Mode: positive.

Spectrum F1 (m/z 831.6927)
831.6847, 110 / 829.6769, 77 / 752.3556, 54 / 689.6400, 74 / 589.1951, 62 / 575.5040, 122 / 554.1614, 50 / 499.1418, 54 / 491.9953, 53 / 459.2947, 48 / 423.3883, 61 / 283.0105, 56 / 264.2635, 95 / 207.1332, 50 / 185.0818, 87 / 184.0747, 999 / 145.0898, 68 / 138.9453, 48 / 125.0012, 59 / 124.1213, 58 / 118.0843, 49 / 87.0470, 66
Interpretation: Best ion formula, uncertain: C47H96N2O7P+. Retention time: 479 s.
Peak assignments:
207.1332: C8H19N2O4+
185.0818: C9H13O4+
125.0012: C2H6O4P+

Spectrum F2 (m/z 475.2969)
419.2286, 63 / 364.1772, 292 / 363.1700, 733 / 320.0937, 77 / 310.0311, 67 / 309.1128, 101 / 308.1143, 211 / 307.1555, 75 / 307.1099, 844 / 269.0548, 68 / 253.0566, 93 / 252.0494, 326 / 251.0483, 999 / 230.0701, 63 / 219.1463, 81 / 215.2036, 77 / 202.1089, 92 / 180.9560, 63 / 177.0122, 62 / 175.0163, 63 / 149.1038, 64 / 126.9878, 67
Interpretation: Ion C28H44O4P+, likely [M+H]+ of C28H43O4P; structure open. A better scan would help confirm this. (p = 0.71). Retention time: 497 s.
Structure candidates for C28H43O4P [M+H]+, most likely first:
CC(C)(C)CC(C)(C)c1ccc(OP(=O)(O)Oc2ccc(C(C)(C)CC(C)(C)C)cc2)cc1: 15%
bis(2,4-ditert-butylphenyl) hydrogen phosphate, CC(C)(C)c1ccc(OP(=O)(O)Oc2ccc(C(C)(C)C)cc2C(C)(C)C)c(C(C)(C)C)c1: 5%
not listed: 80%
Peak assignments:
363.1700: C20H28O4P+
307.1099: C16H20O4P+
175.0163: C6H8O4P+

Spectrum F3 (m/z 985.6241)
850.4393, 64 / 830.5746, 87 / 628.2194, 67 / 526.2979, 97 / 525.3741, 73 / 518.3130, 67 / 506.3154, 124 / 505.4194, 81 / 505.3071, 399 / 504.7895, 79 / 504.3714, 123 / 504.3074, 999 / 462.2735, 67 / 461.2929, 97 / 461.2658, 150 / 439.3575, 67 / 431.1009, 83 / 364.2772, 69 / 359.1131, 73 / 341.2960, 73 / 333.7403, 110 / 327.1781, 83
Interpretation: Best ion formula, uncertain: C46H96N2NaO14P2+. This ion alone may not settle the call. (p = 0.84). Retention time: 442 s.

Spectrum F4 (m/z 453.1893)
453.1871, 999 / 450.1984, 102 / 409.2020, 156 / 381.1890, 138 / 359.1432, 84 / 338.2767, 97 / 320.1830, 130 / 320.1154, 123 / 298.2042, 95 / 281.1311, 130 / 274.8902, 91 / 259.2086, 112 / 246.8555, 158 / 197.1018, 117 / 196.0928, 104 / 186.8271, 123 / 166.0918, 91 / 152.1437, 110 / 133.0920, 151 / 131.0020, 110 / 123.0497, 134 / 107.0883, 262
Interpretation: Best ion formula, uncertain: C24H30NaO7+. This ion alone may not settle the call. Retention time: 348 s.

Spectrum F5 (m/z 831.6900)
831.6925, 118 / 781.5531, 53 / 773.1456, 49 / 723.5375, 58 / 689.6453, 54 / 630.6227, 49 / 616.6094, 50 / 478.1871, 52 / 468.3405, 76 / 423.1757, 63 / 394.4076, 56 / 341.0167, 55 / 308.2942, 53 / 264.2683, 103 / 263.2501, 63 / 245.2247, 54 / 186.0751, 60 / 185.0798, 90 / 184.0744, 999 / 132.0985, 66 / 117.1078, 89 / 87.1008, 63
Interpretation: Best ion formula, uncertain: C47H96N2O7P+. Retention time: 451 s.
Peak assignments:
831.6925: C47H96N2O7P+ precursor
394.4076: C26H52NO+
308.2942: C20H38NO+
264.2683: C18H34N+
245.2247: C18H29+
186.0751: C8H12NO4+

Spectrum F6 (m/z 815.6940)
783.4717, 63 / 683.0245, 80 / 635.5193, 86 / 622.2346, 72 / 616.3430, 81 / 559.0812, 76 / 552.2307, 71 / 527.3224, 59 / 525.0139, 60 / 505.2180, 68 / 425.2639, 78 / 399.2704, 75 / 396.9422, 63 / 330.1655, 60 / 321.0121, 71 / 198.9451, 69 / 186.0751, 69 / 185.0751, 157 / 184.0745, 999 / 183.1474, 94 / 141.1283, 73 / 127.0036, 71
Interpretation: Tentatively the lipid SM 42:1;O2 (C47H95N2O6P, [M+H]+). A better scan would help confirm this. (p = 0.67). Retention time: 435 s.
Peak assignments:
141.1283: C9H17O+

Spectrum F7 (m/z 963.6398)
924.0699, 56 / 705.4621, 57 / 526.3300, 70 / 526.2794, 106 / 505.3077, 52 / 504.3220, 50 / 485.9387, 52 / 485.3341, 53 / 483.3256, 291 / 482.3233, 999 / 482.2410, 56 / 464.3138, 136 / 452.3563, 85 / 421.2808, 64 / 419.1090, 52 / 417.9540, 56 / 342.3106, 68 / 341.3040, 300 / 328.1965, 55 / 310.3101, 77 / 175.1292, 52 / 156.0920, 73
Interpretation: Composition C46H97N2O14P2+; not identified further. A better scan would help confirm this. (p = 0.93). Retention time: 441 s.
Peak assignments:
341.3040: C21H41O3+
310.3101: C20H40NO+

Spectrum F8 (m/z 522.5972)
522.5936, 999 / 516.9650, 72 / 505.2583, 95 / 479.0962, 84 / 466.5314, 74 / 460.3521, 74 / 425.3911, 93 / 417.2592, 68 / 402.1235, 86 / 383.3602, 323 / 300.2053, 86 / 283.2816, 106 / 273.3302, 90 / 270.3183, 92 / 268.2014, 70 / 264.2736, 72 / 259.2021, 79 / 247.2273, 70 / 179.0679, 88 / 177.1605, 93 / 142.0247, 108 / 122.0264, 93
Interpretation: Best ion formula, uncertain: C36H76N+. Retention time: 517 s.

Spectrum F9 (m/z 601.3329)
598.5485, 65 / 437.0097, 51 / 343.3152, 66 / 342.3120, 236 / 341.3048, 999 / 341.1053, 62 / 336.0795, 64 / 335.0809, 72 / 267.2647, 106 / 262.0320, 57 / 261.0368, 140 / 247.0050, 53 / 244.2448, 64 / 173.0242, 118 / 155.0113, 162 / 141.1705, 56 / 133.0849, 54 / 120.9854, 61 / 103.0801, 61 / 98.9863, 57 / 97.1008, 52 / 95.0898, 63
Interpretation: Likely the lipid LPI 18:0 (C27H53O12P, [M+H]+). (p = 0.75). Retention time: 424 s.
Peak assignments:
341.3048: C21H41O3+
261.0368: C6H14O9P+
155.0113: C3H8O5P+
133.0849: C6H13O3+
97.1008: C7H13+

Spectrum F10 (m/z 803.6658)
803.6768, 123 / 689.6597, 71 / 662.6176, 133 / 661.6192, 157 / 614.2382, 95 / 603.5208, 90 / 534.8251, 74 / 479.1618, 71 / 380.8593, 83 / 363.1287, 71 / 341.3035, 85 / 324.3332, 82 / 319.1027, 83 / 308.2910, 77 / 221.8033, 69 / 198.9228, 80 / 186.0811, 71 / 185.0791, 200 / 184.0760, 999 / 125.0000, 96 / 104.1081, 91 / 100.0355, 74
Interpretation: Best ion formula, uncertain: C45H92N2O7P+. (p = 0.75). Retention time: 461 s.
Peak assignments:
662.6176: C39H85NO4P+
341.3035: C21H41O3+
184.0760: C12H10NO+
125.0000: C2H6O4P+
104.1081: C5H14NO+

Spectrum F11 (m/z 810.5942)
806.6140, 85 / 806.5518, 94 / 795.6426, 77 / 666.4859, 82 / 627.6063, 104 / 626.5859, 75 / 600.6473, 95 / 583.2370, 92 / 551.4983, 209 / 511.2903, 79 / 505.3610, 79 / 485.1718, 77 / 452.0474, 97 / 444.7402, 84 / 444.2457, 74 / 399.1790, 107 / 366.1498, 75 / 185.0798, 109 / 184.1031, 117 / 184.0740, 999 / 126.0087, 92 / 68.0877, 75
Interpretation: Likely the lipid PC 38:4 (C46H84NO8P, [M+H]+). A better scan would help confirm this. (p = 0.72). Retention time: 457 s.
Peak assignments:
666.4859: C38H69NO6P+
627.6063: C43H79O2+
626.5859: C42H76NO2+
600.6473: C42H82N+
184.0740: C5H15NO4P+

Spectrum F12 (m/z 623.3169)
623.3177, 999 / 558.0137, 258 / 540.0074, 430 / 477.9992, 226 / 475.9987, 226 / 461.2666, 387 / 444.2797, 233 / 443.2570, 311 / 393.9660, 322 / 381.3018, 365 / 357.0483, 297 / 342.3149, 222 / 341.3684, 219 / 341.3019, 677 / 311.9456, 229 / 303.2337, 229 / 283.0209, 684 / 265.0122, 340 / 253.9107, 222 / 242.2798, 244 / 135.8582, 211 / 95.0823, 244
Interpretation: Tentatively the lipid LPI 18:0 (C27H53O12P, [M+Na]+). Retention time: 427 s.

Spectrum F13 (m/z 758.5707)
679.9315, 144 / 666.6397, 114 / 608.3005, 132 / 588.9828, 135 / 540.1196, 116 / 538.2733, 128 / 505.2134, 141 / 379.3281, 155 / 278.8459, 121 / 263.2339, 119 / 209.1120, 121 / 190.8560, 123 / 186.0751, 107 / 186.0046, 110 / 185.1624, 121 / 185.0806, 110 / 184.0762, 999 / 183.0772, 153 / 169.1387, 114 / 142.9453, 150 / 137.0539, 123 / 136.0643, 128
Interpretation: Likely the lipid PC 34:2 (C42H80NO8P, [M+H]+). Some main peaks are unassigned, so the spectrum may be mixed. Retention time: 379 s.

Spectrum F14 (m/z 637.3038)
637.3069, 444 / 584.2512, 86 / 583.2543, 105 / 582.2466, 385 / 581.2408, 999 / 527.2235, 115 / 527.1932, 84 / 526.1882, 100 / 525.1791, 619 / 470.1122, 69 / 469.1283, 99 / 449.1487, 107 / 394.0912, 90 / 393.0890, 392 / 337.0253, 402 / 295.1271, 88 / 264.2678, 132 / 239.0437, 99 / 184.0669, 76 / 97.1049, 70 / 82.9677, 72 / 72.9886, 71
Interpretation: Best ion formula, uncertain: C33H51O8P2+. (p = 0.58). Retention time: 519 s.
Structure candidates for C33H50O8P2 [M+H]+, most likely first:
CC(C)(C)c1ccc(OP2(=O)OCC3(CO2)COP(=O)(Oc2ccc(C(C)(C)C)cc2C(C)(C)C)OC3)c(C(C)(C)C)c1: 47%
not listed: 53%
Peak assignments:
637.3069: C33H51O8P2+ precursor
583.2543: C29H45O8P2+ (loss of C4H6)
581.2408: C29H43O8P2+ (loss of C4H8)
527.1932: C25H37O8P2+
525.1791: C25H35O8P2+
449.1487: C19H31O8P2+
393.0890: C15H23O8P2+
239.0437: C4H17O7P2+

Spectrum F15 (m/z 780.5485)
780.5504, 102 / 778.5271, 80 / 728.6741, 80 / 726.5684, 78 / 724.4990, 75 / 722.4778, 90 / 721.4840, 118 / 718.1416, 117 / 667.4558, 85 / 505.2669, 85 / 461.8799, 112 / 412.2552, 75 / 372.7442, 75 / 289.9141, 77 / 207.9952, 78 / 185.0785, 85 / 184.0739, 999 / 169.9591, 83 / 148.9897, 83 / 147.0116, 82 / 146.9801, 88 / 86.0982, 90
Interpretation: Likely the lipid PC 36:5 (C44H78NO8P, [M+H]+). (p = 0.75). Retention time: 474 s.
Peak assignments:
780.5504: C44H79NO8P+ precursor
722.4778: C40H69NO8P+ (loss of C4H10)
721.4840: C41H70O8P+ (loss of C3H9N)
184.0739: C5H15NO4P+

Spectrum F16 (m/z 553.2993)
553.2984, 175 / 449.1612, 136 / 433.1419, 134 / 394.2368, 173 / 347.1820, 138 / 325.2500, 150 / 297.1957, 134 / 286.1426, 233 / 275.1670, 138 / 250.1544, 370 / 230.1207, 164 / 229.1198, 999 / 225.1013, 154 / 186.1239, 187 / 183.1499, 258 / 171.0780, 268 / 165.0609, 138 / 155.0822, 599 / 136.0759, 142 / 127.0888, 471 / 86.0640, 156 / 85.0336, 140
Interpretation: Unassigned. Retention time: 177 s.

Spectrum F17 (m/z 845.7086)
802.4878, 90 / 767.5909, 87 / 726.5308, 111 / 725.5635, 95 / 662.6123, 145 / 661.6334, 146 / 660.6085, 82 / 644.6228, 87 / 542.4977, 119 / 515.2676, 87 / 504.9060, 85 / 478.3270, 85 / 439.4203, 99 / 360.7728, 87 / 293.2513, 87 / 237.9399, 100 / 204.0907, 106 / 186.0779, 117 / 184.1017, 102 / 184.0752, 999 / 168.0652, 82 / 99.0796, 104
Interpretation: Tentatively the lipid PC O-40:2 (C48H94NO7P, [M+NH4]+). (p = 0.58). Retention time: 496 s.
Peak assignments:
478.3270: C24H49NO6P+
184.0752: C12H10NO+
168.0652: C8H10NO3+
99.0796: C6H11O+

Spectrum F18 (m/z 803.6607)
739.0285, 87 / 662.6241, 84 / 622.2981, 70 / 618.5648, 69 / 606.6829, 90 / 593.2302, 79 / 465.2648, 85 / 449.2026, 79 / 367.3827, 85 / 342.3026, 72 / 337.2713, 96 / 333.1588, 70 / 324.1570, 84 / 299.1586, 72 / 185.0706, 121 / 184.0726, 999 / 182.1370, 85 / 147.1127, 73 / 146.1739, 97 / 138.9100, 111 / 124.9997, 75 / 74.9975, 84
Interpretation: Tentatively the lipid SM 40:0;O4 (C45H93N2O8P, [M+H-H2O]+). (p = 0.58). Retention time: 424 s.
Peak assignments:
662.6241: C39H85NO4P+
185.0706: C11H9N2O+
184.0726: C5H15NO4P+
147.1127: C6H15N2O2+
124.9997: C2H6O4P+

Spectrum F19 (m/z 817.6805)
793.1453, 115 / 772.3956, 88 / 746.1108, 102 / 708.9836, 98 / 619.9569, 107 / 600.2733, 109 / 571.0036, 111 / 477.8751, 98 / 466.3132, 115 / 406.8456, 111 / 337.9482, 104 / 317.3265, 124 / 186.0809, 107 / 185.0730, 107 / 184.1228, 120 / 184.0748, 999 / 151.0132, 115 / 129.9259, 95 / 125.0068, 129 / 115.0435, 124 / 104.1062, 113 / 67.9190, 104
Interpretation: Tentatively the lipid PC O-38:2 (C46H90NO7P, [M+NH4]+). Retention time: 432 s.

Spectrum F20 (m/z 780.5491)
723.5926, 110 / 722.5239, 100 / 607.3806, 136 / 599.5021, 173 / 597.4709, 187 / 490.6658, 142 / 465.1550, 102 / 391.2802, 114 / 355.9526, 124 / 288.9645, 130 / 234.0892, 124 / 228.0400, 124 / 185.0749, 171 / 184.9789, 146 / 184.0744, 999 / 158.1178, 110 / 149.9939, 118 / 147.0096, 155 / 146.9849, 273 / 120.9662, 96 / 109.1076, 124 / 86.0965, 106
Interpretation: Tentatively the lipid PC 36:5 (C44H78NO8P, [M+H]+). A better scan would help confirm this. (p = 0.70). Retention time: 494 s.
Peak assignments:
607.3806: C34H56O7P+
599.5021: C39H67O4+
234.0892: C9H17NO4P+
158.1178: C8H16NO2+
149.9939: C3H5NO4P+
146.9849: C4H4O4P+
86.0965: C5H12N+

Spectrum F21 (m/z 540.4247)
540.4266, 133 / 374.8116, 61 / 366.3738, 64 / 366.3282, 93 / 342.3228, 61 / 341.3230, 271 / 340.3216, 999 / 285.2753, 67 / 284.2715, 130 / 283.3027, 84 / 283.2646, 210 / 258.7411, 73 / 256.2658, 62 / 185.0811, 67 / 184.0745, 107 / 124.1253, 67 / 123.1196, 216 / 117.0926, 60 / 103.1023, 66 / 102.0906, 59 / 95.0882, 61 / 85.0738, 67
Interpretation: Best ion formula, uncertain: C31H58NO6+. (p = 0.78). Retention time: 469 s.
Peak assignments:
540.4266: C31H58NO6+ precursor
366.3738: C24H48NO+
340.3216: C21H42NO2+
283.2646: C18H35O2+
256.2658: C16H34NO+
185.0811: C9H13O4+
184.0745: C12H10NO+
102.0906: C5H12NO+

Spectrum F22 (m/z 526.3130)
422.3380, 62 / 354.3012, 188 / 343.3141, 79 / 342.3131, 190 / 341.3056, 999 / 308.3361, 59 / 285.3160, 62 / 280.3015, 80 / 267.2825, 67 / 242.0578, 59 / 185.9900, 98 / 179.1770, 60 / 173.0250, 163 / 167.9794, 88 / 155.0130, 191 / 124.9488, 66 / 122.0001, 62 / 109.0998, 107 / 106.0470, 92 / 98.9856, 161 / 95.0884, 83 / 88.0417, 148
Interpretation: Likely the lipid LPS 18:0 (C24H48NO9P, [M+H]+). (p = 0.75). Retention time: 434 s.
Peak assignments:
354.3012: C21H40NO3+
341.3056: C21H41O3+
285.3160: C19H41O+
280.3015: C19H38N+
242.0578: C10H13NO4P+
122.0001: C2H5NO3P+
98.9856: H4O4P+

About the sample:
Species named by the depositors: Homo sapiens
Mass spectrometer: maXis
Study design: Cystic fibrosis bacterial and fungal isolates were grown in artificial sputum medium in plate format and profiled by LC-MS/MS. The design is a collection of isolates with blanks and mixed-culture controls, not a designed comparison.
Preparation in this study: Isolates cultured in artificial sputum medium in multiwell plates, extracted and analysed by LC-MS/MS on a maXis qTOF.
Medium: artificial sputum medium
Material: culture
Dataset: CF Strains ASM Media
Keywords: Cystic Fibrosis, isolates, pathogen
MassIVE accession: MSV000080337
